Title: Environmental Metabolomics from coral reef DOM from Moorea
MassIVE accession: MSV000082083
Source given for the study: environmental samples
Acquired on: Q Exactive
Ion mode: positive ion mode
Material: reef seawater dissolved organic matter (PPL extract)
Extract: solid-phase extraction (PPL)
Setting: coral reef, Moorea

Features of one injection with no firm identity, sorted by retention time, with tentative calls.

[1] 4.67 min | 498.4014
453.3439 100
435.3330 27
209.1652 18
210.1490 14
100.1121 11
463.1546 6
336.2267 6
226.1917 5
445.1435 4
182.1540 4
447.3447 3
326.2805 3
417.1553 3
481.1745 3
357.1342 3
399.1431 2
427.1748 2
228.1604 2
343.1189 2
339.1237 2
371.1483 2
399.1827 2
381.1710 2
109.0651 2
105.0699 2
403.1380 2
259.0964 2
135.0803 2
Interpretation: Best ion formula, uncertain: C25H56NO8+. This spectrum alone may not be enough to confirm it.
Ranked candidates for C25H52O8 [M+NH4]+: CCCCCCCCCCCOCCOCCOCCOCCOCCOCCOCCO: 29%; something else: 71%
Peak formulas, by exact mass: 210.1490 = C12H20NO2+; 435.3330 = C23H47O7+; 453.3439 = C23H49O8+

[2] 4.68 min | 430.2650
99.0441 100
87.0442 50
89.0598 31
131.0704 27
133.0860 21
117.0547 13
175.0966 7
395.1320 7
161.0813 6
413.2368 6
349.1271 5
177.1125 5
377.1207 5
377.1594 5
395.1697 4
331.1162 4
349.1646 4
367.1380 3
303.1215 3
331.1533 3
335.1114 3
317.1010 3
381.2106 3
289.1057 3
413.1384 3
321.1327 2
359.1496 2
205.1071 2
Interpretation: [M+NH4]+ of C18H36O10; a weak lead is COC(=O)CCOCCOCCOCCOCCOCCOCCOCCO or something close to it.
Ranked candidates for C18H36O10 [M+NH4]+: COC(=O)CCOCCOCCOCCOCCOCCOCCOCCO: 27%; something else: 73%
Peak formulas, by exact mass: 87.0442 = C4H7O2+; 89.0598 = C4H9O2+; 99.0441 = C5H7O2+; 117.0547 = C5H9O3+; 131.0704 = C6H11O3+; 133.0860 = C6H13O3+; 161.0813 = C7H13O4+; 175.0966 = C8H15O4+; 177.1125 = C8H17O4+

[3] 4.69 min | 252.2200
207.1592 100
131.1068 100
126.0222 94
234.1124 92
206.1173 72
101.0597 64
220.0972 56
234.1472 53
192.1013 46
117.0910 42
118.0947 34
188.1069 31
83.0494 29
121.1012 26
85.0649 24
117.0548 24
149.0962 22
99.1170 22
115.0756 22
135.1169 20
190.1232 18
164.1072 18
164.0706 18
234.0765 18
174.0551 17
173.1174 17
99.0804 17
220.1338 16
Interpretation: No confident formula. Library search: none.

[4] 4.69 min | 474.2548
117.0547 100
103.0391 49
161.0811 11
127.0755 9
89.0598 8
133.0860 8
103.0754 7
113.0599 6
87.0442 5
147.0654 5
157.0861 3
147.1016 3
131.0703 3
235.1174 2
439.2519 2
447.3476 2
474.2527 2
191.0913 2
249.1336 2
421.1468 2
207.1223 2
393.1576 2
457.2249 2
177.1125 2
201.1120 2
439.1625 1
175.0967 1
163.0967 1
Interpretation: [M+NH4]+ of C19H36O12, probably COC(=O)COCCOCCOCCOCCOCCOCCOCCOCC(=O)O.
Ranked candidates for C19H36O12 [M+NH4]+: COC(=O)COCCOCCOCCOCCOCCOCCOCCOCC(=O)O: 72%; something else: 28%
Peak formulas, by exact mass: 87.0442 = C4H7O2+; 89.0598 = C4H9O2+; 103.0391 = C4H7O3+; 103.0754 = C5H11O2+; 113.0599 = C6H9O2+; 117.0547 = C5H9O3+ (piece *CCOCC(=O)OC); 127.0755 = C7H11O2+; 133.0860 = C6H13O3+; 147.0654 = C6H11O4+; 161.0811 = C7H13O4+ (piece *CCOCCOCC(=O)OC); 474.2527 = precursor

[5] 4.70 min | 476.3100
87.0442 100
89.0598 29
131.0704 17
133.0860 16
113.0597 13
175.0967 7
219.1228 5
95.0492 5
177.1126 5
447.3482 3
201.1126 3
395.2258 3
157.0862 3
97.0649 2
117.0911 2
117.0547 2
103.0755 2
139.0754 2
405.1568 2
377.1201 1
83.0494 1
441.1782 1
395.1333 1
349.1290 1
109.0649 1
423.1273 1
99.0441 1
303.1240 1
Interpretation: Fragments with one fitting formula: 133.0860 C6H13O3+, 131.0704 C6H11O3+, 113.0597 C6H9O2+, 89.0598 C4H9O2+, 87.0442 C4H7O2+. Often a marker: 133.0860 (polyethylene glycol unit), 89.0598 (polyethylene glycol unit); isomers are possible. No confident formula. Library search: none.

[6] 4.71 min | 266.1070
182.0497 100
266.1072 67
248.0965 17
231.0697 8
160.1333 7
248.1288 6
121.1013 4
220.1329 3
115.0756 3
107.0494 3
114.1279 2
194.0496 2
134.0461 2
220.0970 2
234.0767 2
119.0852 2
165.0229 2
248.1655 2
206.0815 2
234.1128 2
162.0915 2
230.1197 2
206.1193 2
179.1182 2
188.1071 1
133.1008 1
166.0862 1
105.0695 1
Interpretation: [M+H]+ of C11H15N5OS, probably CSc1nc(NCC=C(C)CO)c2[nH]cnc2n1.
Ranked candidates for C11H15N5OS [M+H]+: CSc1nc(NCC=C(C)CO)c2[nH]cnc2n1: 78%; something else: 22%
Peak formulas, by exact mass: 182.0497 = C6H8N5S+ (piece *Nc1nc(SC)nc2nc[nH]c12); 231.0697 = C11H11N4S+; 248.0965 = C11H14N5S+; 266.1072 = precursor

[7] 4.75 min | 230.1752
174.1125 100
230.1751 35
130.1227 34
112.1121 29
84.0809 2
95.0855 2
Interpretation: [M+H]+ of C12H23NO3, probably Icaridin, CCC(C)OC(=O)N1CCCCC1CCO. Class: Piperidines.
Ranked candidates for C12H23NO3 [M+H]+: Icaridin, CCC(C)OC(=O)N1CCCCC1CCO: 81%; something else: 19%
Peak formulas, by exact mass: 112.1121 = C7H14N+; 130.1227 = C7H16NO+ (piece *N1CCCCC1CCO); 174.1125 = C8H16NO3+ (piece *OC(=O)N1CCCCC1CCO); 230.1751 = precursor

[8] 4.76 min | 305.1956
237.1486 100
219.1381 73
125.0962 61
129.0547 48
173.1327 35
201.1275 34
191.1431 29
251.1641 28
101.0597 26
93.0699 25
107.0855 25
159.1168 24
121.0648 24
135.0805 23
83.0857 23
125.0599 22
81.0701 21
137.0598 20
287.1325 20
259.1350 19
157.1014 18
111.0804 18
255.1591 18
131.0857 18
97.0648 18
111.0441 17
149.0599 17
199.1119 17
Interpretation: Neutral losses: 3 H2O to 251.1641. Tentative formulas, best first: C15H29O6+ (score 0.58, explains 92%). The first would be C15H28O6 as [M+H]+. If C15H29O6+: fragment formulas: 255.1591 C14H23O4+, 251.1641 C15H23O3+, 237.1486 C14H21O3+, 219.1381 C14H19O2+, 201.1275 C14H17O+, 191.1431 C13H19O+, 173.1327 C13H17+, 159.1168 C12H15+, 157.1014 C12H13+, 149.0599 C9H9O2+, 137.0598 C8H9O2+, 135.0805 C9H11O+, 131.0857 C10H11+, 129.0547 C6H9O3+, 125.0962 C8H13O+, 125.0599 C7H9O2+, 121.0648 C8H9O+, 111.0804 C7H11O+, 111.0441 C6H7O2+, 107.0855 C8H11+, 101.0597 C5H9O2+, 97.0648 C6H9O+, 93.0699 C7H9+, 83.0857 C6H11+, 81.0701 C6H9+. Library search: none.

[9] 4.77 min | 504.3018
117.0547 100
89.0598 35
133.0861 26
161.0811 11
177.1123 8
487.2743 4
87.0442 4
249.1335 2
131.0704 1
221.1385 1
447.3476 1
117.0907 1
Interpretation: [M+NH4]+ of C21H42O12, probably COC(=O)COCCOCCOCCOCCOCCOCCOCCOCCOCCO.
Ranked candidates for C21H42O12 [M+NH4]+: COC(=O)COCCOCCOCCOCCOCCOCCOCCOCCOCCO: 78%; something else: 22%
Peak formulas, by exact mass: 89.0598 = C4H9O2+ (piece *CCOCCO); 117.0547 = C5H9O3+; 133.0861 = C6H13O3+ (piece *CCOCCOCCO); 161.0811 = C7H13O4+; 177.1123 = C8H17O4+ (piece *CCOCCOCCOCCO); 487.2743 = C21H43O12+

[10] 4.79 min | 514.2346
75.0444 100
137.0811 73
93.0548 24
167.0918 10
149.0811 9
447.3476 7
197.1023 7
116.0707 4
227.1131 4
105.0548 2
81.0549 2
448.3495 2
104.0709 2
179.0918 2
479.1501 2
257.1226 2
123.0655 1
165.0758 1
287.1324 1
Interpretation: Best ion formula, uncertain: C17H40NO16+.
Peak formulas, by exact mass: 75.0444 = C3H7O2+; 93.0548 = C3H9O3+; 137.0811 = C5H13O4+; 149.0811 = C6H13O4+; 167.0918 = C6H15O5+; 197.1023 = C7H17O6+

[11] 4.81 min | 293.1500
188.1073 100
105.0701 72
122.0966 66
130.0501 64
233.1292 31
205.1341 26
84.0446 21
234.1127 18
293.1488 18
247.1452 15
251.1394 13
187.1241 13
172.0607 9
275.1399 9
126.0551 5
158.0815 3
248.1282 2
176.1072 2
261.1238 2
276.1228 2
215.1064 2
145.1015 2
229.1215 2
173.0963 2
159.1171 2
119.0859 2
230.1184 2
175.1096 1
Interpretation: [M+H]+ of C15H20N2O4, probably 2-acetamido-5-oxo-5-(2-phenylethylamino)pentanoic acid, CC(=O)NC(CCC(=O)NCCc1ccccc1)C(=O)O.
Ranked candidates for C15H20N2O4 [M+H]+: 2-acetamido-5-oxo-5-(2-phenylethylamino)pentanoic acid, CC(=O)NC(CCC(=O)NCCc1ccccc1)C(=O)O: 70%; something else: 30%
Peak formulas, by exact mass: 84.0446 = C4H6NO+; 105.0701 = C8H9+ (piece *CCc1ccccc1); 122.0966 = C8H12N+ (piece *NCCc1ccccc1); 126.0551 = C6H8NO2+; 130.0501 = C5H8NO3+ (piece *CC(NC(C)=O)C(=O)O); 172.0607 = C7H10NO4+ (piece *C(=O)CCC(NC(C)=O)C(=O)O); 187.1241 = C12H15N2+; 188.1073 = C12H14NO+; 205.1341 = C12H17N2O+; 233.1292 = C13H17N2O2+; 234.1127 = C13H16NO3+ (piece *C(CCC(=O)NCCc1ccccc1)C(=O)O); 247.1452 = C14H19N2O2+; 251.1394 = C13H19N2O3+; 275.1399 = C15H19N2O3+; 293.1488 = precursor

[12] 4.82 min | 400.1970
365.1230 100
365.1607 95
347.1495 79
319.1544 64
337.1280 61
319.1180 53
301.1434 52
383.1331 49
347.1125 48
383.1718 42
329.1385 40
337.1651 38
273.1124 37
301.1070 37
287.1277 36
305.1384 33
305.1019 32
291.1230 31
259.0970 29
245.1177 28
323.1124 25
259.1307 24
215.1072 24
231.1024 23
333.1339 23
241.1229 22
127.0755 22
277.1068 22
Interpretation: Likely formula C19H26O8 ([M+NH4]+, ion C19H30NO8+).
Peak formulas, by exact mass: 127.0755 = C7H11O2+; 215.1072 = C14H15O2+; 241.1229 = C16H17O2+; 273.1124 = C16H17O4+; 287.1277 = C17H19O4+; 291.1230 = C16H19O5+; 301.1070 = C17H17O5+; 301.1434 = C18H21O4+; 305.1019 = C16H17O6+; 305.1384 = C17H21O5+; 319.1180 = C17H19O6+; 319.1544 = C18H23O5+; 323.1124 = C16H19O7+; 329.1385 = C19H21O5+; 333.1339 = C18H21O6+; 337.1280 = C17H21O7+; 337.1651 = C18H25O6+; 347.1495 = C19H23O6+; 365.1607 = C19H25O7+

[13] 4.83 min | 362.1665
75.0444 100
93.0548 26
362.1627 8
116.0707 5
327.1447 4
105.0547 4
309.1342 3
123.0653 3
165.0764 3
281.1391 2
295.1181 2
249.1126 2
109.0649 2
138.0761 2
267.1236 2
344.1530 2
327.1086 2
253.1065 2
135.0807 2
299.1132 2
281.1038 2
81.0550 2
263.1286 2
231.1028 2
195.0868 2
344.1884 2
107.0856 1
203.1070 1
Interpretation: Likely formula C12H24O11 ([M+NH4]+, ion C12H28NO11+).
Peak formulas, by exact mass: 75.0444 = C3H7O2+; 93.0548 = C3H9O3+; 105.0547 = C4H9O3+; 362.1627 = precursor

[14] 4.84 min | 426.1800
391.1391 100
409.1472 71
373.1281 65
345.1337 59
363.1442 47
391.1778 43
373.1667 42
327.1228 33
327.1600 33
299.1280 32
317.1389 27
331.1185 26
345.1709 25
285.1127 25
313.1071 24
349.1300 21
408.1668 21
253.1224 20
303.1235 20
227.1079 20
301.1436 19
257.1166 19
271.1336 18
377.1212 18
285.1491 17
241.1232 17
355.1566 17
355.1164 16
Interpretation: No confident formula. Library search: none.

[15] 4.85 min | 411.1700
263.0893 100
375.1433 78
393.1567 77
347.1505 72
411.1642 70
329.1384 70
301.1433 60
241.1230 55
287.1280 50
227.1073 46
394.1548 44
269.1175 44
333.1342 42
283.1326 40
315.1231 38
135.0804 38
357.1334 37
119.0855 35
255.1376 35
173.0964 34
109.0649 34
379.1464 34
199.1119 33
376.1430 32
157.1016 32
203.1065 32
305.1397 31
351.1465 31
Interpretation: Reads as calcium adduct ion (CaC16H34NO6Cl+).

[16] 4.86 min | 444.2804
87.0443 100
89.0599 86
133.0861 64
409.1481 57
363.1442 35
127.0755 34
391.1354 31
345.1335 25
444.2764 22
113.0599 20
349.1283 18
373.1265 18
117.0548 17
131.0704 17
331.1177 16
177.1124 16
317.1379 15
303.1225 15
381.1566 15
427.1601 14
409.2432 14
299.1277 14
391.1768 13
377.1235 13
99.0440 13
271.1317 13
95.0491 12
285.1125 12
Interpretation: Likely formula C19H38O10 ([M+NH4]+, ion C19H42NO10+).

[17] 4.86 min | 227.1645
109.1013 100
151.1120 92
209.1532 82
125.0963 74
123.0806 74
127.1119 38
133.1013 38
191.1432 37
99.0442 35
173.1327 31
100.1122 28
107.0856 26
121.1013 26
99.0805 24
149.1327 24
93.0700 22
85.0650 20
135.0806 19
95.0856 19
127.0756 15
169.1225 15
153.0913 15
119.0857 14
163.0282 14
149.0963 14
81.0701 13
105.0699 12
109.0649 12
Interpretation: Likely formula C13H22O3 ([M+H]+, ion C13H23O3+).
Ranked candidates for C13H22O3 [M+H]+: 6,6-dimethyl-2,5,10-undecanetrione, CC(=O)CCCC(C)(C)C(=O)CCC(C)=O: 19%; something else: 81%
Peak formulas, by exact mass: 81.0701 = C6H9+; 85.0650 = C5H9O+; 93.0700 = C7H9+; 95.0856 = C7H11+; 99.0442 = C5H7O2+; 99.0805 = C6H11O+; 105.0699 = C8H9+; 107.0856 = C8H11+; 109.0649 = C7H9O+; 109.1013 = C8H13+; 119.0857 = C9H11+; 121.1013 = C9H13+; 123.0806 = C8H11O+; 125.0963 = C8H13O+; 127.0756 = C7H11O2+; 127.1119 = C8H15O+; 133.1013 = C10H13+; 149.0963 = C10H13O+; 149.1327 = C11H17+; 151.1120 = C10H15O+; 153.0913 = C9H13O2+; 169.1225 = C10H17O2+; 173.1327 = C13H17+; 191.1432 = C13H19O+; 209.1532 = C13H21O2+

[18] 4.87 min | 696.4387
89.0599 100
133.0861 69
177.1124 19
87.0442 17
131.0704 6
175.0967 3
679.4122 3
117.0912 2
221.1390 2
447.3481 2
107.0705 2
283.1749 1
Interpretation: [M+NH4]+ of C30H62O16, probably HO-PEG15-OH, OCCOCCOCCOCCOCCOCCOCCOCCOCCOCCOCCOCCOCCOCCOCCO.
Ranked candidates for C30H62O16 [M+NH4]+: HO-PEG15-OH, OCCOCCOCCOCCOCCOCCOCCOCCOCCOCCOCCOCCOCCOCCOCCO: 89%; something else: 11%
Peak formulas, by exact mass: 87.0442 = C4H7O2+; 89.0599 = C4H9O2+ (piece *CCOCCO); 131.0704 = C6H11O3+; 133.0861 = C6H13O3+ (piece *CCOCCOCCO); 177.1124 = C8H17O4+ (piece *CCOCCOCCOCCO)

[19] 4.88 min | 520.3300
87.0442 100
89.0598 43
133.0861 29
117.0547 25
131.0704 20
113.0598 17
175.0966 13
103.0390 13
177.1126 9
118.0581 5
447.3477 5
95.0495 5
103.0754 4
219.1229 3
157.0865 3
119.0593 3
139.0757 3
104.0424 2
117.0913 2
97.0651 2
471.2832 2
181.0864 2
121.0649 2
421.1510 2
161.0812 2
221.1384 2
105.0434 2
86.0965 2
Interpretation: Fragments with one fitting formula: 133.0861 C6H13O3+, 131.0704 C6H11O3+, 117.0547 C5H9O3+, 113.0598 C6H9O2+, 103.0390 C4H7O3+, 95.0495 C6H7O+, 89.0598 C4H9O2+, 87.0442 C4H7O2+. Often a marker: 133.0861 (polyethylene glycol unit), 89.0598 (polyethylene glycol unit); isomers are possible. Tentative formulas, best first: C26H50NO7S+ (score 0.27, explains 88%). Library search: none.
